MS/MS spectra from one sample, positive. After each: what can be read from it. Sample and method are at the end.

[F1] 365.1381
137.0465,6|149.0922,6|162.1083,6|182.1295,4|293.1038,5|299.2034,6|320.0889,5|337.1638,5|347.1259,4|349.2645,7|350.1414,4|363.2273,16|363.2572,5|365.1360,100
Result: Best ion formula, uncertain: C20H22NaO5+. This ion alone may not settle the call. Retention time: 2.6 min.

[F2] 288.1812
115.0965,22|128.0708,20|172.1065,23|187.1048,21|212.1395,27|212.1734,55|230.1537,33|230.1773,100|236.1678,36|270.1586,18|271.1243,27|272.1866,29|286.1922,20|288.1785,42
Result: Best ion formula, uncertain: C14H26NO5+. A better scan would help confirm this. Much of the strong signal is not assigned to this ion. Retention time: 2.6 min.

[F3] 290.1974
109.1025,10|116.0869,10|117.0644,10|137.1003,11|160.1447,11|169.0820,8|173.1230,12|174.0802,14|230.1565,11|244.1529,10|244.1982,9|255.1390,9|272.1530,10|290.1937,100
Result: By mass alone: 160.1447 C7H18N3O+, 109.1025 C8H13+. Retention time: 2.6 min.

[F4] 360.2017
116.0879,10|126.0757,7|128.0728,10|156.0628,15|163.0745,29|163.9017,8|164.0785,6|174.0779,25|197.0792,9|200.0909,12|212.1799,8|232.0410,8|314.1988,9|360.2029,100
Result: Neutral losses: CH2O2 to 314.1988. Retention time: 2.6 min.

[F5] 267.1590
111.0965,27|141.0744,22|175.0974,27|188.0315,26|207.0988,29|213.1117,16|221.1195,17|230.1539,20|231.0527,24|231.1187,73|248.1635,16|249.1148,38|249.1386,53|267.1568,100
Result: The ion is C15H23O4+. A better scan would help confirm this. Much of the strong signal is not assigned to this ion. Retention time: 2.6 min.

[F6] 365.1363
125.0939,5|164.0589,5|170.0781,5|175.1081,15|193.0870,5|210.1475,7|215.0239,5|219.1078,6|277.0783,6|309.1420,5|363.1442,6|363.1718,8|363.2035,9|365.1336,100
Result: The ion is C20H22NaO5+. This ion alone may not settle the call. Retention time: 2.7 min.

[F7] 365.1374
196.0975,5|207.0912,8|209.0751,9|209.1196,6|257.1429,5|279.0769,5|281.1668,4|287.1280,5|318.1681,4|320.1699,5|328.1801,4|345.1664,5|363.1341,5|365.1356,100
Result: Best ion formula, uncertain: C20H22NaO5+. This ion alone may not settle the call. Retention time: 2.7 min.

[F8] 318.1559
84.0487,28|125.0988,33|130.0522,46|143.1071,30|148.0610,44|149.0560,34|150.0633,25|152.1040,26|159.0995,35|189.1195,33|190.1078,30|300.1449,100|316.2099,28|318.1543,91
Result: Best ion formula, uncertain: C14H24NO7+. A better scan would help confirm this. Retention time: 2.7 min.

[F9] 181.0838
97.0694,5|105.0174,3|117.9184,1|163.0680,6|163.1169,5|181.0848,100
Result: Best ion formula, uncertain: C8H14NaO3+. This ion alone may not settle the call. Retention time: 2.8 min.

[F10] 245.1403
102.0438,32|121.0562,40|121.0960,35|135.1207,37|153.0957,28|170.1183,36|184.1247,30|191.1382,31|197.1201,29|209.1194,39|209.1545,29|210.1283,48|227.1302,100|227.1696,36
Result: Best ion formula, uncertain: C12H21O5+. A better scan would help confirm this. Much of the strong signal is not assigned to this ion. Retention time: 2.8 min.

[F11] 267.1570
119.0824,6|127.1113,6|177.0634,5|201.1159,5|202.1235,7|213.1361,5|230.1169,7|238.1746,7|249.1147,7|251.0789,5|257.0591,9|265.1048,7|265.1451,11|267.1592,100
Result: The ion is C13H24NaO4+. A better scan would help confirm this. Retention time: 2.8 min.

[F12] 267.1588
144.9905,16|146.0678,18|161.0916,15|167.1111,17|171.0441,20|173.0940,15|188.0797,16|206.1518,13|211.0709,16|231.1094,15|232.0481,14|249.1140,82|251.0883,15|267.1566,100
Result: Best ion formula, uncertain: C15H23O4+. A better scan would help confirm this. Much of the strong signal is not assigned to this ion. Retention time: 2.8 min.

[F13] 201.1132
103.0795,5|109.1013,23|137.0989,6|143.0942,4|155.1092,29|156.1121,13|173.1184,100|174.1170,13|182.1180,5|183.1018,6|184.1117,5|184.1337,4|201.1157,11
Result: C10H17O4+; most likely C10H16O4 as [M+H]+. No structure assigned. A better scan would help confirm this. Estimated probability 0.72. Retention time: 2.8 min.
Fragment ions: 109.1013 = C8H13+ (C2H4O4 lost); 173.1184 = C9H17O3+ (CO lost); 183.1018 = C10H15O3+ (H2O lost)

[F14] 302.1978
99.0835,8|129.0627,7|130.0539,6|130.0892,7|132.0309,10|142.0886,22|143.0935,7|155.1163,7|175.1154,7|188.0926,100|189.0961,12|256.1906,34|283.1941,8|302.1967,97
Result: C15H28NO5+; most likely C15H27NO5 as [M+H]+. No structure assigned. Class: Carboxylic acids and derivatives. A better scan would help confirm this. Estimated probability 0.87. Retention time: 2.9 min.
Fragment ions: 132.0309 = C4H6NO4+; 188.0926 = C8H14NO4+; 256.1906 = C14H26NO3+ (CH2O2 lost); 302.1967 = precursor

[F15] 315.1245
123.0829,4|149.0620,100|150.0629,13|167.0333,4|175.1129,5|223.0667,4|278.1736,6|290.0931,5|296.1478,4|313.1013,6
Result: Best ion formula, uncertain: C18H19O5+. A better scan would help confirm this. Much of the strong signal is not assigned to this ion. Retention time: 2.9 min.

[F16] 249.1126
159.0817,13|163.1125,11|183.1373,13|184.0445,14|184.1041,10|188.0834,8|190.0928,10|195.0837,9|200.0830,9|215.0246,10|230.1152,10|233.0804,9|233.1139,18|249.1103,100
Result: The ion is C14H17O4+. A better scan would help confirm this. Retention time: 2.9 min.

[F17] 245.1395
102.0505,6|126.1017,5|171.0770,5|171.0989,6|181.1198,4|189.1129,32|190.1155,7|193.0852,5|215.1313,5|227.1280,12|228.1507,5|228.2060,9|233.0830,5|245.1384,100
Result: Best ion formula, uncertain: C12H21O5+. A better scan would help confirm this. Retention time: 2.9 min.

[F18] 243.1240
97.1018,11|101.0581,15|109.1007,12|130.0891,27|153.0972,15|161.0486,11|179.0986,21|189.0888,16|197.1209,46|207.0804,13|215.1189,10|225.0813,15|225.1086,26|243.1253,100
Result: Best ion formula, uncertain: C12H19O5+. A better scan would help confirm this. Retention time: 2.9 min.

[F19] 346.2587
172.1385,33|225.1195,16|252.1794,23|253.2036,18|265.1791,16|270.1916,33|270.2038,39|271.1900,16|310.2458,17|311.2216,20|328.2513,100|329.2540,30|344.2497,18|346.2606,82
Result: Best ion formula, uncertain: C18H36NO5+. A better scan would help confirm this. Retention time: 2.9 min.

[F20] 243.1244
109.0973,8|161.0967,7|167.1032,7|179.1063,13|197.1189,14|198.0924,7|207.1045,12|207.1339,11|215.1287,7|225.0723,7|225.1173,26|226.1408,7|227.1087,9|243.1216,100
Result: Best ion formula, uncertain: C12H19O5+. A better scan would help confirm this. Retention time: 2.9 min.

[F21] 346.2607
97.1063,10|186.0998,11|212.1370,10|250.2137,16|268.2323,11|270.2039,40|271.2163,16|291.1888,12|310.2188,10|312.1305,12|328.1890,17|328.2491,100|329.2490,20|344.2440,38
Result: Neutral losses: H2O to 328.2491. Ranked ion formulas (unconfirmed): C18H36NO5+ (score 0.60, explains 44%). Top candidate: [M+H]+ of C18H35NO5. If C18H36NO5+: fragments: 328.2491 C18H34NO4+, 270.2039 C15H28NO3+. Retention time: 3.0 min.

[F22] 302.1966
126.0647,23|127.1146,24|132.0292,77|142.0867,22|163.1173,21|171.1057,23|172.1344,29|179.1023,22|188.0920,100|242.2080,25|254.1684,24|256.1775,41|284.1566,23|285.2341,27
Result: The ion is C15H28NO5+. A better scan would help confirm this. Retention time: 3.0 min.

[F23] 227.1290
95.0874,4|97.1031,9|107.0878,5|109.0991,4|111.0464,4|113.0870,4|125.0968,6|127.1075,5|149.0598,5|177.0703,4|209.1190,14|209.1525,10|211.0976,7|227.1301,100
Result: Best ion formula, uncertain: C12H19O4+. A better scan would help confirm this. Retention time: 3.0 min.

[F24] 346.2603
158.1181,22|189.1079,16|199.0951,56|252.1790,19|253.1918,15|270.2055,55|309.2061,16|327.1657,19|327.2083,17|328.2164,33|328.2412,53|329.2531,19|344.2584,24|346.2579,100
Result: Best ion formula, uncertain: C18H36NO5+. This spectrum alone may not be enough to confirm it. Much of the strong signal is not assigned to this ion. Retention time: 3.0 min.

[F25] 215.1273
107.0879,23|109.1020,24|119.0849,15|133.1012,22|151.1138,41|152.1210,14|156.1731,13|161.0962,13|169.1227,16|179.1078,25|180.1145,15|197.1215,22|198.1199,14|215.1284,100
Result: Best ion formula, uncertain: C11H19O4+. Retention time: 3.0 min.

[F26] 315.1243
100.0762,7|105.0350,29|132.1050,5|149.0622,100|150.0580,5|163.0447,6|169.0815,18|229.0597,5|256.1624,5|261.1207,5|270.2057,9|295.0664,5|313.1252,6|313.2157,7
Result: The ion is C18H19O5+. A better scan would help confirm this. Much of the strong signal is not assigned to this ion. Retention time: 3.1 min.

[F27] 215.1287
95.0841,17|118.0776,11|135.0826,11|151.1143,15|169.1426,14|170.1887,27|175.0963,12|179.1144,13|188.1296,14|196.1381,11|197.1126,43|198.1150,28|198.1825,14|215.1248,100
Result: Neutral losses: CH2O2 + H2O to 151.1143. Retention time: 3.1 min.

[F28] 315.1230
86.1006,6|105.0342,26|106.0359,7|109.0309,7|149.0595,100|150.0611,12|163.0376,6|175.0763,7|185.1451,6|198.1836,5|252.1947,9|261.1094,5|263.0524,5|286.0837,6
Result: Best ion formula, uncertain: C18H19O5+. Estimated probability 0.56. Retention time: 3.1 min.
Fragment ions: 105.0342 = C7H5O+; 149.0595 = C9H9O2+; 163.0376 = C9H7O3+; 175.0763 = C11H11O2+; 261.1094 = C15H17O4+ (C3H2O lost)
Candidates for C18H18O5 [M+H]+, with the chance of each: Diethylene glycol dibenzoate, O=C(OCCOCCOC(=O)c1ccccc1)c1ccccc1, p=0.43; something else, p=0.57

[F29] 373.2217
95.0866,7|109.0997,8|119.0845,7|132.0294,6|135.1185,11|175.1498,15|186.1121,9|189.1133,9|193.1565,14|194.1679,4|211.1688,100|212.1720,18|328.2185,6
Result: [M+H]+ of C19H32O7; a weak lead is CC1=C(CCC(C)OC2OC(CO)C(O)C(O)C2O)C(C)(C)CC(=O)C1 or something close to it. Class: Fatty Acyls. Estimated probability 0.53. Retention time: 3.1 min.
Fragment ions: 95.0866 = C7H11+; 109.0997 = C8H13+; 119.0845 = C9H11+; 135.1185 = C10H15+; 175.1498 = C13H19+; 189.1133 = C9H17O4+; 211.1688 = C13H23O2+
Candidates for C19H32O7 [M+H]+, with the chance of each: CC1=C(CCC(C)OC2OC(CO)C(O)C(O)C2O)C(C)(C)CC(=O)C1, p=0.53; something else, p=0.47

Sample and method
Species: Homo sapiens
Instrument: maXis
Extract: 80% methanol
Method: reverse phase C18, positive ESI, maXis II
Treatment: decomposition of donor body outdoors
Clinical group: deceased
Material: skin swab
Dataset: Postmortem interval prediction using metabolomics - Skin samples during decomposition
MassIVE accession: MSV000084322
